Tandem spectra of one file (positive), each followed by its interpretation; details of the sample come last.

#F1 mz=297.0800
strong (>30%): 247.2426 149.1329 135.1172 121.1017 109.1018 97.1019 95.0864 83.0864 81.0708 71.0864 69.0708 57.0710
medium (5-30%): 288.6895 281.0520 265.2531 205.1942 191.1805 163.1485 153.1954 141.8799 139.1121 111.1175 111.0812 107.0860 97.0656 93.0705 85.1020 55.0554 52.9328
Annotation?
Small ions: 135.1172 C10H15+, 121.1017 C9H13+, 111.1175 C8H15+, 111.0812 C7H11O+, 109.1018 C8H13+, 107.0860 C8H11+, 97.1019 C7H13+, 97.0656 C6H9O+, 95.0864 C7H11+, 93.0705 C7H9+, 85.1020 C6H13+, 83.0864 C6H11+, 81.0708 C6H9+, 71.0864 C5H11+, 69.0708 C5H9+. No formula scored well. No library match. RT = 8.6 min

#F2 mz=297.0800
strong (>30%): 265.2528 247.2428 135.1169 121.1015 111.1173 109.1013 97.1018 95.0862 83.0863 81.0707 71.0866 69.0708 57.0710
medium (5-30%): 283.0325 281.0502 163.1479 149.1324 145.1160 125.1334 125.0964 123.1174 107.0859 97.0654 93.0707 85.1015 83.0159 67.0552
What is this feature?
Small ions: 123.1174 C9H15+, 121.1015 C9H13+, 111.1173 C8H15+, 109.1013 C8H13+, 107.0859 C8H11+, 97.1018 C7H13+, 97.0654 C6H9O+, 95.0862 C7H11+, 93.0707 C7H9+, 85.1015 C6H13+, 83.0863 C6H11+, 81.0707 C6H9+, 71.0866 C5H11+, 69.0708 C5H9+, 67.0552 C5H7+. No formula scored well. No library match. RT = 8.6 min

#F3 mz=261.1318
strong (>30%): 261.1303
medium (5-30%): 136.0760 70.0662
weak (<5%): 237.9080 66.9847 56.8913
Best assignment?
Small ions: 70.0662 C4H8N+. Commonly read as 70.0662 (proline immonium), though other structures fit. No formula scored well. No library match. RT = 8.6 min

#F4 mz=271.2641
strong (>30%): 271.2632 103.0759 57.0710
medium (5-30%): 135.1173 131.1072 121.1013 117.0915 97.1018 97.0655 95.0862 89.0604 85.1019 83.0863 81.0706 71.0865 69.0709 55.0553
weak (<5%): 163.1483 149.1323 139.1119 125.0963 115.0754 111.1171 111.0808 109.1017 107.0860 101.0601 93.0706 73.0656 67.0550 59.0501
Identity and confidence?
Small ions: 131.1072 C7H15O2+, 117.0915 C6H13O2+, 111.1171 C8H15+, 103.0759 C5H11O2+, 101.0601 C5H9O2+, 97.1018 C7H13+, 89.0604 C4H9O2+, 85.1019 C6H13+, 83.0863 C6H11+, 73.0656 C4H9O+, 71.0865 C5H11+, 69.0709 C5H9+, 67.0550 C5H7+, 59.0501 C3H7O+. No formula scored well. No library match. RT = 8.6 min

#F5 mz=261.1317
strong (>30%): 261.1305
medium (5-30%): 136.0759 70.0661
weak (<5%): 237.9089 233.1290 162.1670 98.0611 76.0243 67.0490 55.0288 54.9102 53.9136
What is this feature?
Small ions: 98.0611 C5H8NO+, 70.0661 C4H8N+, 55.0288 C2H3N2+. Commonly read as 70.0661 (proline immonium), though other structures fit. Ranked ion formulas (unconfirmed): C8H17N6O4+ 0.18. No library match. RT = 8.6 min

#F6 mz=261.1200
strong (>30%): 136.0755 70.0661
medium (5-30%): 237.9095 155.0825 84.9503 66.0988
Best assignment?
Small ions: 155.0825 C7H11N2O2+, 70.0661 C4H8N+. Commonly read as 70.0661 (proline immonium), though other structures fit. Ranked ion formulas (unconfirmed): C9H17N4O5+ 0.28. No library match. RT = 8.6 min

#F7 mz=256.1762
strong (>30%): 239.1488 133.0862 [C6H13O3+ (*CCOCCOCCO)] 89.0604 [C4H9O2+ (*CCOCCO)]
medium (5-30%): 214.9238 200.0676 192.0114 177.1128 [C8H17O4+ (*CCOCCOCCOCCO)] 76.9008
weak (<5%): 114.9971 109.0611
Identity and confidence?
Likely pentaethylene glycol, OCCOCCOCCOCCOCCO (C10H22O6, [M+NH4]+). Likely class: Organooxygen compounds. (p = 0.89). RT = 8.6 min.
Ranked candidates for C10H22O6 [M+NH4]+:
- 89% pentaethylene glycol, OCCOCCOCCOCCOCCO
- 11% none of these

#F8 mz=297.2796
strong (>30%): 283.0304 265.2531 [C18H33O+] 247.2424 163.1484 [C12H19+] 149.1327 [C11H17+] 135.1172 [C10H15+] 121.1017 [C9H13+] 111.1176 [C8H15+] 109.1019 [C8H13+] 97.1019 [C7H13+] 95.0863 [C7H11+] 83.0864 [C6H11+] 81.0707 [C6H9+] 71.0865 [C5H11+] 69.0708 [C5H9+] 57.0710 [C4H9+]
medium (5-30%): 277.8350 264.0754 191.1802 177.1643 139.1118 [C9H15O+] 125.1327 [C9H17+] 125.0968 [C8H13O+] 123.1170 [C9H15+] 114.8765 111.0806 [C7H11O+] 107.0857 [C8H11+] 97.0651 [C6H9O+] 93.0704 [C7H9+] 85.1019 [C6H13+] 67.0553 [C5H7+] 55.0553 [C4H7+]
What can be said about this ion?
Tentatively the lipid FA 18:1 methyl ester (C19H36O2, [M+H]+). (p = 0.64). RT = 8.6 min

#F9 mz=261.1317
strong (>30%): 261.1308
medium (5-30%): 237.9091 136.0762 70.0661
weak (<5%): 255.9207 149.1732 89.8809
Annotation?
Small ions: 136.0762 C8H10NO+, 70.0661 C4H8N+. Commonly read as 136.0762 (tyrosine immonium), 70.0661 (proline immonium), though other structures fit. No formula scored well. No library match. RT = 8.6 min

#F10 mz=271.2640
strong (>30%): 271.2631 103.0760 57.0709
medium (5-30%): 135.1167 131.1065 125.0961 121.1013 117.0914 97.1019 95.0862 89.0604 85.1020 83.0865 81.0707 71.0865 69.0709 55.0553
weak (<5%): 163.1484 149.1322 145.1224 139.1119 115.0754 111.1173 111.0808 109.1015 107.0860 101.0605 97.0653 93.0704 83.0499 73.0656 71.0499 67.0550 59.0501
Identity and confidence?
Small ions: 117.0914 C6H13O2+, 103.0760 C5H11O2+, 101.0605 C5H9O2+, 97.1019 C7H13+, 89.0604 C4H9O2+, 85.1020 C6H13+, 83.0865 C6H11+, 73.0656 C4H9O+, 71.0865 C5H11+, 71.0499 C4H7O+, 69.0709 C5H9+, 67.0550 C5H7+, 59.0501 C3H7O+. No formula scored well. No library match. RT = 8.7 min

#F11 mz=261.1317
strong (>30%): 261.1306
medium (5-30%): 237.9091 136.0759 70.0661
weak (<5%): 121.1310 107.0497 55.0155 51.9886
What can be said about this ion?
Small ions: 107.0497 C7H7O+, 70.0661 C4H8N+. Commonly read as 70.0661 (proline immonium), though other structures fit. No formula scored well. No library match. RT = 8.7 min

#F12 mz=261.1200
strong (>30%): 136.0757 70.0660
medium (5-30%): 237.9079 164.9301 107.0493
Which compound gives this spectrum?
Small ions: 70.0660 C4H8N+. Commonly read as 70.0660 (proline immonium), though other structures fit. Ranked ion formulas (unconfirmed): C9H17N4O5+ 0.33. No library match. RT = 8.7 min

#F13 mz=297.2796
strong (>30%): 283.0313 265.2527 247.2416 149.1327 [C11H17+] 135.1173 [C10H15+] 121.1016 [C9H13+] 111.1175 [C8H15+] 109.1017 [C8H13+] 107.0861 [C8H11+] 97.1019 [C7H13+] 97.0656 [C6H9O+] 95.0863 [C7H11+] 83.0865 [C6H11+] 81.0709 [C6H9+] 71.0863 [C5H11+] 69.0708 [C5H9+] 57.0709 [C4H9+]
medium (5-30%): 281.0521 191.1802 177.1642 165.1635 163.1483 [C12H19+] 153.1292 [C10H17O+] 144.8362 137.1319 125.0963 [C8H13O+] 123.1170 [C9H15+] 111.0807 [C7H11O+] 93.0708 [C7H9+] 85.1021 [C6H13+] 79.0552 [C6H7+] 67.0551 [C5H7+] 55.0553 [C4H7+]
Annotation?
Composition C19H37O2+; not identified further. Likely class: Fatty Acyls. (p = 1.00). RT = 8.7 min

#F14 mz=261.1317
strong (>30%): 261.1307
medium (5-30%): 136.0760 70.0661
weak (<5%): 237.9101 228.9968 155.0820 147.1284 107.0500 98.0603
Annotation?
Small ions: 107.0500 C7H7O+, 70.0661 C4H8N+. Commonly read as 70.0661 (proline immonium), though other structures fit. No formula scored well. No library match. RT = 8.7 min

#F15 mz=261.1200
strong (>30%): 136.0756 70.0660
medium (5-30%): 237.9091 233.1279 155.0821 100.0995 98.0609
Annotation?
Ranked ion formulas (unconfirmed): C9H17N4O5+ 0.54. Top candidate: [M+H]+ of C9H16N4O5. If C9H17N4O5+: fragments: 155.0821 C7H11N2O2+, 136.0756 C8H10NO+, 98.0609 C5H8NO+, 70.0660 C4H8N+. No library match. RT = 8.7 min

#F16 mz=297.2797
strong (>30%): 265.2530 247.2420 163.1484 [C12H19+] 149.1328 [C11H17+] 135.1172 [C10H15+] 121.1017 [C9H13+] 111.1176 [C8H15+] 111.0811 [C7H11O+] 109.1016 [C8H13+] 107.0861 [C8H11+] 97.1018 [C7H13+] 95.0862 [C7H11+] 83.0864 [C6H11+] 81.0708 [C6H9+] 71.0866 [C5H11+] 69.0708 [C5H9+] 57.0710 [C4H9+]
medium (5-30%): 281.0515 253.8799 232.9009 177.1644 153.1278 [C10H17O+] 139.1114 125.1331 [C9H17+] 123.1178 [C9H15+] 115.0759 [C6H11O2+] 97.0653 [C6H9O+] 93.0706 [C7H9+] 85.1021 [C6H13+] 72.0666 67.0552 [C5H7+] 55.0552 [C4H7+]
Which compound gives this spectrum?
Composition C19H37O2+; not identified further. Likely class: Fatty Acyls. (p = 1.00). RT = 8.7 min

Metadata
Sample origin: Streptomyces coelicolor
MS platform: Diones UltiMate 3000
Preparation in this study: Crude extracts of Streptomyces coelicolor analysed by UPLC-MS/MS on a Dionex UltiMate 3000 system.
Study design: UPLC-MS/MS of crude extracts from Streptomyces coelicolor strains, apparently including mutants named actAB, soxR and 511, 145.
Dataset: Streptomyces data August 2019
